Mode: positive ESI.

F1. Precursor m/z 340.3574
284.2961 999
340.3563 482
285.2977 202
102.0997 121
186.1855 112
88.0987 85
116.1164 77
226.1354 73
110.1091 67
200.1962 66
Best ion formula, uncertain: C22H46NO+. RT 607 s.
Peak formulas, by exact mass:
  186.1855 C11H24NO+
  284.2961 C18H38NO+ (loss of C4H8)
  340.3563 C22H46NO+ (precursor)

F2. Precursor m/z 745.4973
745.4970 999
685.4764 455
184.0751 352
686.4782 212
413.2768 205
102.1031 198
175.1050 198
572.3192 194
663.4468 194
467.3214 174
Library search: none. Formula: undetermined. Precursor loses C2H4O2 to 685.4764. Fragments with one fitting formula: 102.1031 C4H12N3+. RT 598 s.

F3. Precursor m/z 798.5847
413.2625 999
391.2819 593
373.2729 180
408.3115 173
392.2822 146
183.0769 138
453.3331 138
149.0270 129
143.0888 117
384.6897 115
Best ion formula, uncertain: C48H80NO8+. Another ion of the same compound would help confirm this. Much of the strong signal is not assigned to this ion. RT 365 s.

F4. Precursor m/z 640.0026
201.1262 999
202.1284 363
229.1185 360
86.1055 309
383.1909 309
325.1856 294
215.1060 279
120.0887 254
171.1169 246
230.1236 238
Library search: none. Formula: undetermined. Fragments with one fitting formula: 171.1169 C13H15+. RT 282 s.

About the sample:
Species: Mus musculus
Acquired on: maXis
Method: extraction methanol-water (1:1); C18 positive ESI
Genotype: specific pathogen free
Extract: methanol-water (1:1)
Health: healthy
Sex: female
Data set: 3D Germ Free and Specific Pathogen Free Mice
